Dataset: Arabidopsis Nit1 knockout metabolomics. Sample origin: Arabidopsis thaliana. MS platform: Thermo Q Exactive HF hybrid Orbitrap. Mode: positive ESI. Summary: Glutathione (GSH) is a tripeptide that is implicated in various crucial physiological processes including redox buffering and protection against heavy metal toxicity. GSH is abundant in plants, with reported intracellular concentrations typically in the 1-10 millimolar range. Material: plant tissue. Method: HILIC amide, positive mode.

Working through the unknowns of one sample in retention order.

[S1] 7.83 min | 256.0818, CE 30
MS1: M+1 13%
{124.0394, 10000} [C6H6NO2+ from *[n+]1cccc(C(=O)[O-])c1] {133.0497, 670} [C5H9O4+ from *C1OC(CO)C(O)C1O]
Call: [M]+ of C11H14NO6, probably ribosylnicotinic acid, O=C([O-])c1ccc[n+](C2OC(CO)C(O)C2O)c1.
Possible structures for C11H13NO6 [M]+ (probability): ribosylnicotinic acid, O=C([O-])c1ccc[n+](C2OC(CO)C(O)C2O)c1, p=0.83; other, p=0.17

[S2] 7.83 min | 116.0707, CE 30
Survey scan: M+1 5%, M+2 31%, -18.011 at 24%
{70.0653, 10000} [C4H8N+ loss of CH2O2] {116.0707, 3438} [C5H10NO2+ precursor] {98.0601, 666} [C5H8NO+ loss of H2O]
Call: Likely formula C5H9NO2 ([M+H]+, ion C5H10NO2+). Class: Carboxylic acids and derivatives.
Possible structures for C5H9NO2 [M+H]+ (probability): Proline, O=C(O)C1CCCN1, p=0.30; other, p=0.70

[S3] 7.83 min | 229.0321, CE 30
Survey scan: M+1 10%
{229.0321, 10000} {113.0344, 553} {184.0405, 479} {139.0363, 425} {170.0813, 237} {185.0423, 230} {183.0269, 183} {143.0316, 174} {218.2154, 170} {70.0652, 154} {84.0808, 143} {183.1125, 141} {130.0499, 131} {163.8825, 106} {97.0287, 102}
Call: Losses from the precursor: CH2O2 to 183.0269, C3H2O3 to 143.0316. Fragments with one fitting formula: 113.0344 C4H5N2O2+, 97.0287 C5H5O2+.

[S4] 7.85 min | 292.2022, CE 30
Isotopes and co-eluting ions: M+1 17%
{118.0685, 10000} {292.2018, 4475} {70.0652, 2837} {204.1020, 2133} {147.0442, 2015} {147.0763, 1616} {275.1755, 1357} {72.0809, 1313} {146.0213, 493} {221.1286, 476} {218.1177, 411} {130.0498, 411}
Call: Composition C16H26N3O2+; not identified further. A better scan would help confirm this.

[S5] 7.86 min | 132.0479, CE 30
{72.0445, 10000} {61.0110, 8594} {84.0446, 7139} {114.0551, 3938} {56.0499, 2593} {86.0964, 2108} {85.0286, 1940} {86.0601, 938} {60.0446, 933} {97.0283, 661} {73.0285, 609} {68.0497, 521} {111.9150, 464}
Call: Losses from the precursor: CH4S to 84.0446. Fragments with one fitting formula: 86.0601 C4H8NO+, 84.0446 C4H6NO+, 72.0445 C3H6NO+, 68.0497 C4H6N+, 60.0446 C2H6NO+, 56.0499 C3H6N+. Possible markers: 84.0446 (glutamate or glutamine fragment). The spectrum may be mixed.

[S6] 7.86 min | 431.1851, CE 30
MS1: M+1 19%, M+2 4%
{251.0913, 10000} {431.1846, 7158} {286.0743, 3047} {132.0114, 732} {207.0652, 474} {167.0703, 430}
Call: Candidate ion formulas, none certain: C19H31N2O7S+ 0.87. Assuming C19H31N2O7S+: fragment formulas: 286.0743 C12H16NO5S+, 251.0913 C13H15O5+, 207.0652 C11H11O4+, 167.0703 C9H11O3+, 132.0114 C4H6NO2S+.

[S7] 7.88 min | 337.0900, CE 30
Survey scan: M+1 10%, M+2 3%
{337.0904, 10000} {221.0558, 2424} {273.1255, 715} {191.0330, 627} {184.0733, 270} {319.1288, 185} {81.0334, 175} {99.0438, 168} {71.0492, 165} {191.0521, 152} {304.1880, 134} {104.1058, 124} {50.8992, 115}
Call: Losses from the precursor: C6H10O4 to 191.0330. Fragments with one fitting formula: 99.0438 C5H7O2+, 81.0334 C5H5O+, 71.0492 C4H7O+.

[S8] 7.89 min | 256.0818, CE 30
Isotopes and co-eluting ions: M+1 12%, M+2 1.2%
{124.0394, 10000} [C6H6NO2+ from *[n+]1cccc(C(=O)[O-])c1] {133.0495, 639} [C5H9O4+ from *C1OC(CO)C(O)C1O]
Call: [M]+ of C11H14NO6, probably ribosylnicotinic acid, O=C([O-])c1ccc[n+](C2OC(CO)C(O)C2O)c1.
Possible structures for C11H13NO6 [M]+ (probability): ribosylnicotinic acid, O=C([O-])c1ccc[n+](C2OC(CO)C(O)C2O)c1, p=0.83; other, p=0.17

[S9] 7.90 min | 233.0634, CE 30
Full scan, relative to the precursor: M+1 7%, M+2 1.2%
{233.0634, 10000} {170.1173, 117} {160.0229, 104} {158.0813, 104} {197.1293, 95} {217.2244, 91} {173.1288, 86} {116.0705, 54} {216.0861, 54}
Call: Composition C7H14NaO7+; not identified further. This ion alone may not settle the call.

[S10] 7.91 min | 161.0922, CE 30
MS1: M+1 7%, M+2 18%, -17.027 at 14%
{144.0657, 10000} [C6H10NO3+ loss of NH3] {86.0601, 7505} [C4H8NO+ loss of C2H5NO2] {84.0445, 3064} [C4H6NO+ loss of C2H7NO2] {115.0867, 2922} [C5H11N2O+ loss of CH2O2] {130.0500, 2456} [C5H8NO3+ loss of CH5N] {98.0602, 2446} [C5H8NO+ loss of CH5NO2] {161.0925, 2004} [C6H13N2O3+ precursor]
Call: [M+H]+ of C6H12N2O3; best candidate, uncertain: N5-methylglutamine, CNC(=O)CCC(N)C(=O)O. Class: Carboxylic acids and derivatives.
Possible structures for C6H12N2O3 [M+H]+ (probability): N5-methylglutamine, CNC(=O)CCC(N)C(=O)O, p=0.67; other, p=0.33

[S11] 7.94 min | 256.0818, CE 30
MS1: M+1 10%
{124.0395, 10000} [C6H6NO2+ from *[n+]1cccc(C(=O)[O-])c1] {133.0495, 751} [C5H9O4+ from *C1OC(CO)C(O)C1O]
Call: [M]+ of C11H14NO6, probably ribosylnicotinic acid, O=C([O-])c1ccc[n+](C2OC(CO)C(O)C2O)c1.
Possible structures for C11H13NO6 [M]+ (probability): ribosylnicotinic acid, O=C([O-])c1ccc[n+](C2OC(CO)C(O)C2O)c1, p=0.82; other, p=0.18

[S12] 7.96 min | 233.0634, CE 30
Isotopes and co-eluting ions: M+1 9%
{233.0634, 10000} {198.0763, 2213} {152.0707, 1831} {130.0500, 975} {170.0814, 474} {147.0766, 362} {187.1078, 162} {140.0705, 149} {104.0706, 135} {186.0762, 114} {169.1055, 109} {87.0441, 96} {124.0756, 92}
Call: Ion formula probably C7H14NaO7+. This ion alone may not settle the call.

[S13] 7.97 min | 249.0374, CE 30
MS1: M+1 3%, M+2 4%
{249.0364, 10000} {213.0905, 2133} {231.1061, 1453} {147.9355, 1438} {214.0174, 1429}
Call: Ion formula probably C7H14KO7+. This ion alone may not settle the call.

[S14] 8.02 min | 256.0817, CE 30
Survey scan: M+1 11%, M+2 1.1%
{124.0394, 10000} [C6H6NO2+ from *[n+]1cccc(C(=O)[O-])c1] {73.0285, 2014} [C3H5O2+ loss of C8H9NO4]
Call: [M]+ of C11H14NO6, probably ribosylnicotinic acid, O=C([O-])c1ccc[n+](C2OC(CO)C(O)C2O)c1. Class: Organooxygen compounds.
Possible structures for C11H13NO6 [M]+ (probability): ribosylnicotinic acid, O=C([O-])c1ccc[n+](C2OC(CO)C(O)C2O)c1, p=0.81; other, p=0.19

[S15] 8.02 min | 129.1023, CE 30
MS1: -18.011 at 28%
{129.1023, 10000} [C6H13N2O+ precursor] {112.0996, 6807} {61.0109, 1947} {57.0450, 324} [C2H5N2+ loss of C4H8O]
Call: Likely formula C6H12N2O ([M+H]+, ion C6H13N2O+).
Possible structures for C6H12N2O [M+H]+ (probability): N-(3,4,5,6-tetrahydro-2H-azepin-7-yl)hydroxylamine, ONC1=NCCCCC1, p=0.19; 1-oxido-4-aza-1-azoniabicyclo[2.2.2]octane, [O-][N+]12CCN(CC1)CC2, p=0.07; other, p=0.74
